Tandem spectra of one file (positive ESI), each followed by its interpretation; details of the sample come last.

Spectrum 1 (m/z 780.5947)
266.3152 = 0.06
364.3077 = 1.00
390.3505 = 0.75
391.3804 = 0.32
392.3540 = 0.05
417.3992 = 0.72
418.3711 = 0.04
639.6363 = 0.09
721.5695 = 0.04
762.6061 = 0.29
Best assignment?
Best ion formula, uncertain: C45H83NO7P+. A better scan would help confirm this. RT 1363 s.

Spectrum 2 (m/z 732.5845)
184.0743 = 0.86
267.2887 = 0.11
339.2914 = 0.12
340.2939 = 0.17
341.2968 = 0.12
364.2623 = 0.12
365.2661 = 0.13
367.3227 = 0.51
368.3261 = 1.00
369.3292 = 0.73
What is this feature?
Best ion formula, uncertain: C41H81NO7P+. The selected precursor is its M+2 isotope peak. RT 1388 s.

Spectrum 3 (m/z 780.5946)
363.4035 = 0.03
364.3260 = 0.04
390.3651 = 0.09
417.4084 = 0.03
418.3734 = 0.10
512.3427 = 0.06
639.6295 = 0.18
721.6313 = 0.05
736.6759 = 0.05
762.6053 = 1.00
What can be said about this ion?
Best ion formula, uncertain: C45H83NO7P+. Much of the strong signal is not assigned to this ion. RT 1375 s.

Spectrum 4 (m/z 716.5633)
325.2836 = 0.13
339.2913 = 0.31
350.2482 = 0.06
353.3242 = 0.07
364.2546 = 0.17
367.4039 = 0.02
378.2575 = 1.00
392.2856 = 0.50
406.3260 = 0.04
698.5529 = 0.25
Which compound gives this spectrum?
Best ion formula, uncertain: C40H79NO7P+. Class: Glycerophospholipids. RT 1365 s.
Peaks: 339.2913: C21H39O3+; 350.2482: C17H37NO4P+; 698.5529: C40H77NO6P+ (loss of H2O)

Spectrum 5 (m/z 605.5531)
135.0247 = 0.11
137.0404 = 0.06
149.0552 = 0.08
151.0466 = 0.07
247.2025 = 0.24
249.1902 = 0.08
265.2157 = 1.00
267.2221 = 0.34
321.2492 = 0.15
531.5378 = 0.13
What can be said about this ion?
Composition C39H73O4+; not identified further. A better scan would help confirm this. RT 1360 s.

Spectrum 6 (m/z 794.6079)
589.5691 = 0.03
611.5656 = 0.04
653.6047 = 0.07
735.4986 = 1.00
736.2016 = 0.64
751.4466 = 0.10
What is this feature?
Composition C44H86NNaO7P+; not identified further. A better scan would help confirm this. Much of the strong signal is not assigned to this ion. RT 1374 s.

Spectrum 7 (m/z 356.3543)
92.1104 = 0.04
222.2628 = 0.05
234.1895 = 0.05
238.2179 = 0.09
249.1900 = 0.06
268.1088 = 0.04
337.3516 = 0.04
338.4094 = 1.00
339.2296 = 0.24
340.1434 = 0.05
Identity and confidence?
Best ion formula, uncertain: C22H46NO2+. Much of the strong signal is not assigned to this ion. RT 1379 s.

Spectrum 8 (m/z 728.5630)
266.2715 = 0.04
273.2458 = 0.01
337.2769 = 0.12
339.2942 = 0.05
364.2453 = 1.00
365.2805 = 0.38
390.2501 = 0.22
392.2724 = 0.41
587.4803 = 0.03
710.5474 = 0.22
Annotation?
Best ion formula, uncertain: C41H79NO7P+. RT 1346 s.

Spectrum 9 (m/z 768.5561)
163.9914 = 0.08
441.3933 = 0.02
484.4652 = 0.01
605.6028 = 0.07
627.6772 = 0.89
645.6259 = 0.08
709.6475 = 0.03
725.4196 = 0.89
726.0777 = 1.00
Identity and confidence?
Composition C41H80NNaO8P+; not identified further. A better scan would help confirm this. Much of the strong signal is not assigned to this ion. RT 1350 s.

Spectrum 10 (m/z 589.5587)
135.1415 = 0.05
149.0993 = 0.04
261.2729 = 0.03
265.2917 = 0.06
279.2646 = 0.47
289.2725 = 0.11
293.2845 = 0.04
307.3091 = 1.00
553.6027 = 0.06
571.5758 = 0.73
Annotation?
Best ion formula, uncertain: C39H73O3+. A better scan would help confirm this. Much of the strong signal is not assigned to this ion. RT 1391 s.

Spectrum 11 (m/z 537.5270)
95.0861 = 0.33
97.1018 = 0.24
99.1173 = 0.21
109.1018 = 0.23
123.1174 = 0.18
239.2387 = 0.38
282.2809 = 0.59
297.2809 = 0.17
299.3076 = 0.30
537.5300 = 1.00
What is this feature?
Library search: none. Formula: undetermined. By mass alone: 123.1174 C9H15+, 109.1018 C8H13+, 99.1173 C7H15+, 97.1018 C7H13+, 95.0861 C7H11+. RT 1363 s.

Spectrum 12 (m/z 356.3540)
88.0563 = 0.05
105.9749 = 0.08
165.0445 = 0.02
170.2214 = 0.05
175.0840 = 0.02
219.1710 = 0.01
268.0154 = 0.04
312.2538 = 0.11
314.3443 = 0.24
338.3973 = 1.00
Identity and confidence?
Composition C22H46NO2+; not identified further. Much of the strong signal is not assigned to this ion. RT 1362 s.

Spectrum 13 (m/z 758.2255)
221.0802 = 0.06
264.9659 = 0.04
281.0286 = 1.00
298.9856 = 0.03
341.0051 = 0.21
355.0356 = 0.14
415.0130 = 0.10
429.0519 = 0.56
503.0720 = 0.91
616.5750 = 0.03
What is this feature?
Reads as siloxane background ion. A better scan would help confirm this. RT 1381 s.

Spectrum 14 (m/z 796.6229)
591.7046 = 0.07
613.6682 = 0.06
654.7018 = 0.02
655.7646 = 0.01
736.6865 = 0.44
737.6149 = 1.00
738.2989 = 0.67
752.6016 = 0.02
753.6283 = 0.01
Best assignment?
Best ion formula, uncertain: C44H88NNaO7P+. A better scan would help confirm this. Much of the strong signal is not assigned to this ion. RT 1383 s.

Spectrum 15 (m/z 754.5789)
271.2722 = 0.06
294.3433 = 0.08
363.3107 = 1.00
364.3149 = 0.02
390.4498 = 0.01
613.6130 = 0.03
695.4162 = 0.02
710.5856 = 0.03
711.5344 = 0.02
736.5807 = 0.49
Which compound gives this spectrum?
Best ion formula, uncertain: C43H81NO7P+. A better scan would help confirm this. RT 1377 s.

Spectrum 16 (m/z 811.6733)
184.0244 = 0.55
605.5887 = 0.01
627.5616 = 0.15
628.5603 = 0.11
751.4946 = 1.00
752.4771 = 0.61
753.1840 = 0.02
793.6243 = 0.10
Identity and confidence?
Best ion formula, uncertain: C47H92N2O6P+. A better scan would help confirm this. Much of the strong signal is not assigned to this ion. RT 1349 s.

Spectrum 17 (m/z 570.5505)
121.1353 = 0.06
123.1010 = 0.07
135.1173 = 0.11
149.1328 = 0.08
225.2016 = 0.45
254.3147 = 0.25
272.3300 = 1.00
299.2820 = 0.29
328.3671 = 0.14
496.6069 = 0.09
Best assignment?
Best ion formula, uncertain: C35H72NO4+. A better scan would help confirm this. Much of the strong signal is not assigned to this ion. RT 1372 s.

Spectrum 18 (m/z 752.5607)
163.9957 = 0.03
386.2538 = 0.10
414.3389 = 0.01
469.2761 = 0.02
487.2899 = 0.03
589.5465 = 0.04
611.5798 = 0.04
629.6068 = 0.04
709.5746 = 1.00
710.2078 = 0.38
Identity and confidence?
Best ion formula, uncertain: C41H80NNaO7P+. A better scan would help confirm this. Much of the strong signal is not assigned to this ion. RT 1387 s.

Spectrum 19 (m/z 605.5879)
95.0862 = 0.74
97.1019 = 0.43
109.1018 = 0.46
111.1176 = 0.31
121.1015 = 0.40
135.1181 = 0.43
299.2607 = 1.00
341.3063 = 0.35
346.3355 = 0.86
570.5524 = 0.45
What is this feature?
Reads as inorganic or metal-containing ion. A better scan would help confirm this. RT 1371 s.

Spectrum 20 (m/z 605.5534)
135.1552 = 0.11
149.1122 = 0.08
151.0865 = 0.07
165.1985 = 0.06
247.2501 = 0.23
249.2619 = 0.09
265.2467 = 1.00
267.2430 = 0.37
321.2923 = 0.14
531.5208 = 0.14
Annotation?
Best ion formula, uncertain: C39H73O4+. A better scan would help confirm this. Much of the strong signal is not assigned to this ion. RT 1352 s.

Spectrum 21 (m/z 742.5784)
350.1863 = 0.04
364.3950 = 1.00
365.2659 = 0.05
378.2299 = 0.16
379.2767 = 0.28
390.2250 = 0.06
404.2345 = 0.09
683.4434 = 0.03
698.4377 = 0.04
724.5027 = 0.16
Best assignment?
Best ion formula, uncertain: C42H81NO7P+. RT 1368 s.
Peaks: 364.3950: C25H50N+

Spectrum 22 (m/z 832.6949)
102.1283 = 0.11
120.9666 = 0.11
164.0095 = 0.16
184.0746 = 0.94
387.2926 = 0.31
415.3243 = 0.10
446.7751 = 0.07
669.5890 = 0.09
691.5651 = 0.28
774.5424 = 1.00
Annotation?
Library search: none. Formula: undetermined. By mass alone: 102.1283 C6H16N+. RT 1391 s.

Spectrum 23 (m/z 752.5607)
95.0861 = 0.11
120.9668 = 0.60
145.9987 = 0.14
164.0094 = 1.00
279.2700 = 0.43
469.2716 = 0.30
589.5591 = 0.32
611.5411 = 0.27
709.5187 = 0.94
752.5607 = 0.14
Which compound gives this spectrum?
Likely formula C41H80NO7P ([M+Na]+, ion C41H80NNaO7P+). Class: Glycerophospholipids. A better scan would help confirm this. RT 1387 s.
Peaks: 95.0861: C7H11+; 145.9987: C2H6NNaO3P+; 164.0094: C2H8NNaO4P+; 279.2700: C19H35O+; 469.2716: C23H43NaO6P+; 589.5591: C39H73O3+ (loss of C2H7NNaO4P); 611.5411: C39H72NaO3+ (loss of C2H8NO4P); 709.5187: C39H75NaO7P+ (loss of C2H5N); 752.5607: precursor

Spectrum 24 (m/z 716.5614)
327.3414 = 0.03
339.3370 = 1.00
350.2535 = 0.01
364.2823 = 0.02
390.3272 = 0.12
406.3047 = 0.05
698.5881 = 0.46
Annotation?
Composition C40H79NO7P+; not identified further. A better scan would help confirm this. Much of the strong signal is not assigned to this ion. RT 1341 s.

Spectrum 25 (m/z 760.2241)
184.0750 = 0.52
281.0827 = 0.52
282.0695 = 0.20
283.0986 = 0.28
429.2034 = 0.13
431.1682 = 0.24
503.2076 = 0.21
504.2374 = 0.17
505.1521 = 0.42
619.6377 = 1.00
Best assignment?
Reads as siloxane background ion. A better scan would help confirm this. RT 1381 s.

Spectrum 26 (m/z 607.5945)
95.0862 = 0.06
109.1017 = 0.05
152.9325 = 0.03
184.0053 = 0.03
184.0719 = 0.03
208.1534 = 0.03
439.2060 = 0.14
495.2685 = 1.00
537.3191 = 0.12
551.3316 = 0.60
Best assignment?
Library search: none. Formula: undetermined. By mass alone: 109.1017 C8H13+, 95.0862 C7H11+. RT 1373 s.

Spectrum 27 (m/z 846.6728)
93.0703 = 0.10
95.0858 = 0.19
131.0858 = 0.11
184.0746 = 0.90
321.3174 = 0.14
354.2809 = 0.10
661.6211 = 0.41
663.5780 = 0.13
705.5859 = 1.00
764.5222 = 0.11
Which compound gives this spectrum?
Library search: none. Formula: undetermined. By mass alone: 131.0858 C10H11+, 95.0858 C7H11+, 93.0703 C7H9+. RT 1343 s.

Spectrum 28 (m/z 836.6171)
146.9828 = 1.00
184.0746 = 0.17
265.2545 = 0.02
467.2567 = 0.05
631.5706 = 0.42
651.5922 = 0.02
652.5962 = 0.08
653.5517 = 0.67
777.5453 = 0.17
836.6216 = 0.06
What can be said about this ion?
Best ion formula, uncertain: C46H88NNaO8P+. A better scan would help confirm this. RT 1344 s.
Peaks: 146.9828: C2H5NaO4P+; 467.2567: C23H41NaO6P+; 631.5706: C41H75O4+; 777.5453: C43H79NaO8P+ (loss of C3H9N); 836.6216: precursor

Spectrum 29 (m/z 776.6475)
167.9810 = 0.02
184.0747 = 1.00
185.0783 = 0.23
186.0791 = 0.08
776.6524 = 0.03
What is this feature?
Probably PC O-36:1, C44H88NO7P, as [M+H]+. The selected precursor is its M+2 isotope peak. RT 1392 s.

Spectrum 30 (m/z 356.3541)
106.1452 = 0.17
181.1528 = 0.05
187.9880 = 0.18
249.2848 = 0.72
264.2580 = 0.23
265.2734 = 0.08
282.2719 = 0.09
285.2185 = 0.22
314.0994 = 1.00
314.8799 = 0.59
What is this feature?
Best ion formula, uncertain: C22H46NO2+. Much of the strong signal is not assigned to this ion. RT 1370 s.

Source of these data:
Source: Homo sapiens
Instrument: LTQ Orbitrap Velos
Time: 48 h
Treatment: viral protein NSP1 plasmid
Strain: HEK293T
Material: cells
Study: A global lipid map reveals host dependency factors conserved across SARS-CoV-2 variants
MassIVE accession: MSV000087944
